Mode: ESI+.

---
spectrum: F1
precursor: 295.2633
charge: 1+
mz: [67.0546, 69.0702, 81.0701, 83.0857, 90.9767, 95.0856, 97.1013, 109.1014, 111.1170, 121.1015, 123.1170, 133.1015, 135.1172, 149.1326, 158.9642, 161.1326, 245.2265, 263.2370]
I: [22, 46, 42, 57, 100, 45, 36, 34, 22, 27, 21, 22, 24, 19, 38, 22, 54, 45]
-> The ion is C19H35O2+. Likely class: Fatty Acyls. Retention time: 320 s.
Peak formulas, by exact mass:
- 67.0546 = C5H7+
- 69.0702 = C5H9+
- 81.0701 = C6H9+
- 83.0857 = C6H11+
- 95.0856 = C7H11+
- 97.1013 = C7H13+
- 109.1014 = C8H13+
- 111.1170 = C8H15+
- 121.1015 = C9H13+
- 123.1170 = C9H15+
- 133.1015 = C10H13+
- 135.1172 = C10H15+
- 149.1326 = C11H17+
- 161.1326 = C12H17+
- 245.2265 = C18H29+ loss of CH6O2
- 263.2370 = C18H31O+ loss of CH4O

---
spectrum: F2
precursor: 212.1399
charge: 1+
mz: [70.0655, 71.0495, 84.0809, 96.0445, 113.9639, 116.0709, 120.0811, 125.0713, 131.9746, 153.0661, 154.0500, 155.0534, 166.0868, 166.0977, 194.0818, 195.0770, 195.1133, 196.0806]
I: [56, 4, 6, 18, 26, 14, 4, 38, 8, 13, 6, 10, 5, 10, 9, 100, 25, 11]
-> The ion is C10H18N3O2+. Retention time: 21 s.
Peak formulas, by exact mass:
- 70.0655 = C4H8N+
- 71.0495 = C4H7O+
- 84.0809 = C5H10N+
- 96.0445 = C5H6NO+
- 116.0709 = C5H10NO2+ loss of C5H8N2
- 120.0811 = C8H10N+ loss of C2H8N2O2
- 125.0713 = C6H9N2O+ loss of C4H9NO
- 153.0661 = C7H9N2O2+ loss of C3H9N
- 166.0868 = C9H12NO2+ loss of CH6N2
- 166.0977 = C8H12N3O+ loss of C2H6O
- 195.1133 = C10H15N2O2+ loss of NH3
Ranked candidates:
- O=C1C2CCCN2C(=O)C2CCCN12 as [M+NH4]+ (0.20)
- NCCCC1NC(=O)C2CCCN2C1=O as [M+H]+ (0.16)
- C=CCC1NC(=O)C2CCCN2C1=O as [M+NH4]+ (0.04)
- none of these (0.60)

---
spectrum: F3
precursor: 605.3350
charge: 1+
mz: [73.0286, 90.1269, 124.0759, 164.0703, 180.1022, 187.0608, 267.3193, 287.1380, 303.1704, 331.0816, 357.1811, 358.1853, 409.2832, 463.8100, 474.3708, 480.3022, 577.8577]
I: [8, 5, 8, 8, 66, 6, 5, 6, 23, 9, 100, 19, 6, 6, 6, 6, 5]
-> By mass alone: 124.0759 C7H10NO+, 73.0286 C3H5O2+. No formula scored well. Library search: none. Retention time: 215 s.

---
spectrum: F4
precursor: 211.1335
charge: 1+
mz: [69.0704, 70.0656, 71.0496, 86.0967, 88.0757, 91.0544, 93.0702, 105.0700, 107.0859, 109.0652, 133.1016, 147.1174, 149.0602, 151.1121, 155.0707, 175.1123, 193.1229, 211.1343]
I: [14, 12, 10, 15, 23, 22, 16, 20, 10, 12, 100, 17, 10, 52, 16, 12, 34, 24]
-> Neutral losses: H2O to 193.1229, C4H8 to 155.0707, C2H4O2 to 151.1121, CH2O2 + H2O to 147.1174. By mass alone: 155.0707 C8H11O3+, 151.1121 C10H15O+, 147.1174 C11H15+, 133.1016 C10H13+, 109.0652 C7H9O+, 107.0859 C8H11+, 105.0700 C8H9+, 93.0702 C7H9+, 91.0544 C7H7+, 88.0757 C4H10NO+, 86.0967 C5H12N+, 71.0496 C4H7O+, 69.0704 C5H9+. No formula scored well. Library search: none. Retention time: 146 s.

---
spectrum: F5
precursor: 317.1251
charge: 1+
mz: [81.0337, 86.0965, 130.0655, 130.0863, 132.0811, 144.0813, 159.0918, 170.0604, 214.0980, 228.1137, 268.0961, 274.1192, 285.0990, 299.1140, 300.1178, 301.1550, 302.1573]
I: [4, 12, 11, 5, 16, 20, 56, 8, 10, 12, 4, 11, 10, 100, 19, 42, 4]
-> C15H17N4O4+; most likely C15H16N4O4 as [M+H]+. No structure assigned. A better scan would help confirm this. Retention time: 169 s.
Peak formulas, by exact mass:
- 81.0337 = C5H5O+
- 86.0965 = C5H12N+
- 130.0655 = C9H8N+
- 130.0863 = C6H12NO2+
- 132.0811 = C9H10N+
- 144.0813 = C10H10N+
- 159.0918 = C10H11N2+
- 170.0604 = C11H8NO+
- 214.0980 = C12H12N3O+
- 228.1137 = C13H14N3O+ loss of C2H3NO3
- 274.1192 = C14H16N3O3+ loss of HNCO
- 285.0990 = C14H13N4O3+ loss of CH4O
- 299.1140 = C15H15N4O3+ loss of H2O

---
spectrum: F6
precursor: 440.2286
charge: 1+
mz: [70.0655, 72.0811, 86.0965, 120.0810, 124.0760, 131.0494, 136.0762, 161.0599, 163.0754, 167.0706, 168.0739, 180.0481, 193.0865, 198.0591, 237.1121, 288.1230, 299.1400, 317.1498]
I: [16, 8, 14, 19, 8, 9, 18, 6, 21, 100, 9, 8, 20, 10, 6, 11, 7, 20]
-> Tentative composition C22H34NO8+. Retention time: 179 s.
Peak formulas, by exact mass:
- 131.0494 = C9H7O+
- 161.0599 = C10H9O2+
- 163.0754 = C10H11O2+
- 167.0706 = C9H11O3+
- 193.0865 = C11H13O3+
- 237.1121 = C13H17O4+
Ranked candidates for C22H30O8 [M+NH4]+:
- 5,5'-Dimethoxysecoisolariciresinol, COc1cc(CC(CO)C(CO)Cc2cc(OC)c(O)c(OC)c2)cc(OC)c1O (0.32)
- none of these (0.68)

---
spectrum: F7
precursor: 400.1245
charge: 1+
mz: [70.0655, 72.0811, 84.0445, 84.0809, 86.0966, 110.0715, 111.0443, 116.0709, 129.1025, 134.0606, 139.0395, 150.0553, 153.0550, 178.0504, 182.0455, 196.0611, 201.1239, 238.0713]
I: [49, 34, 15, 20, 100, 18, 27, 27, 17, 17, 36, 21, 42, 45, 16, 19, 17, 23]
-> Tentative composition C17H22NO10+. Retention time: 138 s.
Peak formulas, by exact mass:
- 70.0655 = C4H8N+
- 72.0811 = C4H10N+
- 84.0445 = C4H6NO+
- 84.0809 = C5H10N+
- 86.0966 = C5H12N+
- 111.0443 = C6H7O2+
- 116.0709 = C5H10NO2+
- 134.0606 = C8H8NO+
- 139.0395 = C7H7O3+
- 150.0553 = C8H8NO2+
- 153.0550 = C8H9O3+
- 178.0504 = C9H8NO3+
- 182.0455 = C8H8NO4+
- 196.0611 = C9H10NO4+
- 238.0713 = C11H12NO5+

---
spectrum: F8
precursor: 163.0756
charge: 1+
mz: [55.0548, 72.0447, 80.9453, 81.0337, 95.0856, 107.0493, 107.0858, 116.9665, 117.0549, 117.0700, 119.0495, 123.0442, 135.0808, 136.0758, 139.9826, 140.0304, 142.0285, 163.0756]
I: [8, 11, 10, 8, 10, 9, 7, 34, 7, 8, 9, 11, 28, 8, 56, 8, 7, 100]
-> C10H11O2+; most likely C10H10O2 as [M+H]+. No structure assigned. Retention time: 131 s.

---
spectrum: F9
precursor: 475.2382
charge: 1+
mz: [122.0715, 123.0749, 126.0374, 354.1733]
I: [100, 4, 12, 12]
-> By mass alone: 122.0715 C6H8N3+. Tentative formulas, best first: C24H35N4O4S+, score 0.10. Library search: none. Retention time: 202 s.

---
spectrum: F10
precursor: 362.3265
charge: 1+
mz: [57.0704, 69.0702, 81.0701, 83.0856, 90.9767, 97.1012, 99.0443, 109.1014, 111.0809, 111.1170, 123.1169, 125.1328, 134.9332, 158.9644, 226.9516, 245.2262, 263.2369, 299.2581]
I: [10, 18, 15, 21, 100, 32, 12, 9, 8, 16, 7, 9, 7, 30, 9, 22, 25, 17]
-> Tentative composition C20H44NO4+. Retention time: 277 s.
Peak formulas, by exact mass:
- 57.0704 = C4H9+
- 69.0702 = C5H9+
- 81.0701 = C6H9+
- 83.0856 = C6H11+
- 97.1012 = C7H13+
- 99.0443 = C5H7O2+
- 109.1014 = C8H13+
- 111.0809 = C7H11O+
- 111.1170 = C8H15+
- 123.1169 = C9H15+
- 125.1328 = C9H17+
- 245.2262 = C18H29+
- 263.2369 = C18H31O+ loss of C2H13NO3
- 299.2581 = C18H35O3+ loss of C2H9NO

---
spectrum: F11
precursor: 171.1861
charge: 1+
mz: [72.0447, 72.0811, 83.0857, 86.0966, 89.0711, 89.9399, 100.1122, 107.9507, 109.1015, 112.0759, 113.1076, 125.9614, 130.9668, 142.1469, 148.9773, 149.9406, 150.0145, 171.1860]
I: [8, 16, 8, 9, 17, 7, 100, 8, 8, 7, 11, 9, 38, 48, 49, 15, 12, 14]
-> C10H23N2+; most likely C10H22N2 as [M+H]+. No structure assigned. A better scan would help confirm this. Retention time: 134 s.
Peak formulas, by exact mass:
- 72.0811 = C4H10N+ loss of C6H13N
- 83.0857 = C6H11+ loss of C4H12N2
- 86.0966 = C5H12N+ loss of C5H11N
- 100.1122 = C6H14N+ loss of C4H9N
- 113.1076 = C6H13N2+ loss of C4H10
- 171.1860 = C10H23N2+ precursor

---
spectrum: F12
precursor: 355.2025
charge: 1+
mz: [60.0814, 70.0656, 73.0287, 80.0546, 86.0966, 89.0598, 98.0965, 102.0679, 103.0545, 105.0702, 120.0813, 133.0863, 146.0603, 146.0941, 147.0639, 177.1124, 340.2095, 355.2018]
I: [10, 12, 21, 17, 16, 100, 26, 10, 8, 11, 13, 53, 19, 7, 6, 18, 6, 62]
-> C21H27N2O3+; most likely C21H27N2O3 as [M]+. No structure assigned. A better scan would help confirm this. Retention time: 171 s.
Peak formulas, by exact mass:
- 60.0814 = C3H10N+
- 70.0656 = C4H8N+
- 73.0287 = C3H5O2+
- 86.0966 = C5H12N+
- 98.0965 = C6H12N+
- 103.0545 = C8H7+
- 105.0702 = C8H9+
- 120.0813 = C8H10N+
- 146.0603 = C9H8NO+
- 355.2018 = C21H27N2O3+ precursor
Ranked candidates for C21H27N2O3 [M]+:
- C[N+](C)(C)C(Cc1ccccc1)C(=O)NC(Cc1ccccc1)C(=O)O (in silico) (0.18)
- none of these (0.82)

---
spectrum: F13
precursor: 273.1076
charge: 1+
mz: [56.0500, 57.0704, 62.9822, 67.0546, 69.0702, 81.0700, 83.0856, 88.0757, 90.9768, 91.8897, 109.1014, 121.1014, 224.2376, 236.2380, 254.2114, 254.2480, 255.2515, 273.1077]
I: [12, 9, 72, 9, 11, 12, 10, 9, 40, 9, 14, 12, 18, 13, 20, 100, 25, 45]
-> By mass alone: 121.1014 C9H13+, 88.0757 C4H10NO+, 83.0856 C6H11+, 81.0700 C6H9+, 69.0702 C5H9+, 67.0546 C5H7+, 57.0704 C4H9+, 56.0500 C3H6N+. No formula scored well. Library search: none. Retention time: 261 s.

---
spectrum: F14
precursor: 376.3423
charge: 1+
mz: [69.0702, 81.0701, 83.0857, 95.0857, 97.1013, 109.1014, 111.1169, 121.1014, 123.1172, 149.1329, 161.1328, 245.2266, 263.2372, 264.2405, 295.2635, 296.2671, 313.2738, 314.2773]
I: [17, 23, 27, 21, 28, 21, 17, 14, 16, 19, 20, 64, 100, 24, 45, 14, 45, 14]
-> C21H46NO4+; most likely C21H42O4 as [M+NH4]+. No structure assigned. Likely class: Fatty Acyls. Retention time: 320 s.
Peak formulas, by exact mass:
- 69.0702 = C5H9+
- 81.0701 = C6H9+
- 83.0857 = C6H11+
- 95.0857 = C7H11+
- 97.1013 = C7H13+
- 109.1014 = C8H13+
- 111.1169 = C8H15+
- 121.1014 = C9H13+
- 123.1172 = C9H15+
- 149.1329 = C11H17+
- 161.1328 = C12H17+
- 245.2266 = C18H29+
- 263.2372 = C18H31O+
- 295.2635 = C19H35O2+ loss of C2H11NO2
- 313.2738 = C19H37O3+ loss of C2H9NO
Ranked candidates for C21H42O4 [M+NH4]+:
- methyl 9,10-dimethoxyoctadecanoate, CCCCCCCCC(OC)C(CCCCCCCC(=O)OC)OC (0.06)
- CCCCCCC(CCC(CCCCCCCC(=O)OC)OC)OC (in silico) (0.05)
- none of these (0.89)

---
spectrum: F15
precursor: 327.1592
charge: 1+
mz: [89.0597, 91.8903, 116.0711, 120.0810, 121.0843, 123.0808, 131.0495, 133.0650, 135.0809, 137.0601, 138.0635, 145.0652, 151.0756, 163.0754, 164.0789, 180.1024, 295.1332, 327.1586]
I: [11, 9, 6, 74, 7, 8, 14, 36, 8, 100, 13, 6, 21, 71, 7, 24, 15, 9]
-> Neutral losses: CH4O to 295.1332. By mass alone: 137.0601 C8H9O2+, 135.0809 C9H11O+, 123.0808 C8H11O+, 120.0810 C8H10N+, 116.0711 C5H10NO2+, 89.0597 C4H9O2+. Tentative formulas, best first: C12H27N2O6S+, score 0.12. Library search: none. Retention time: 188 s.

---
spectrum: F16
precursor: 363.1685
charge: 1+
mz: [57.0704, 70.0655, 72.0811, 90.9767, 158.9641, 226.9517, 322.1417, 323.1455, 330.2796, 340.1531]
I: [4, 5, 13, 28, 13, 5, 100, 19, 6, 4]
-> Tentative composition C20H24N2NaO3+. Retention time: 240 s.
Peak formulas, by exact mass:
- 57.0704 = C4H9+
- 70.0655 = C4H8N+
- 72.0811 = C4H10N+
- 322.1417 = C18H21NNaO3+ loss of C2H3N

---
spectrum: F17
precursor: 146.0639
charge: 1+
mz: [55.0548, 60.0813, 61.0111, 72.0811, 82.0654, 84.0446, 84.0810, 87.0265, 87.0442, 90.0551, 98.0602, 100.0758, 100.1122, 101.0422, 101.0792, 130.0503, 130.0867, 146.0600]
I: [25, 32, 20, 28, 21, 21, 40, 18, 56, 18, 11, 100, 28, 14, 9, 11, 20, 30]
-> Tentative composition C6H12NOS+. The call may need more than this one scan. Retention time: 29 s.
Peak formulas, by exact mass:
- 55.0548 = C4H7+ loss of C2H5NOS
- 60.0813 = C3H10N+ loss of C3H2OS
- 61.0111 = C2H5S+ loss of C4H7NO
- 72.0811 = C4H10N+ loss of C2H2OS
- 82.0654 = C5H8N+ loss of CH4OS
- 84.0446 = C4H6NO+ loss of C2H6S
- 84.0810 = C5H10N+ loss of CH2OS
- 87.0265 = C4H7S+ loss of C2H5NO
- 98.0602 = C5H8NO+ loss of CH4S
- 100.0758 = C5H10NO+ loss of CH2S
- 101.0422 = C5H9S+ loss of CH3NO
Ranked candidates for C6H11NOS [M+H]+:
- 5-methylsulfinylpentyl nitrile, C[S+]([O-])CCCCC#N (0.44)
- none of these (0.56)

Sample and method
Source: Homo sapiens
Instrument: Q Exactive
Preparation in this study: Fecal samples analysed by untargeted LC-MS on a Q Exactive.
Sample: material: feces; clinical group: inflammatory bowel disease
Title: IBD Stool Samples Metabolomics
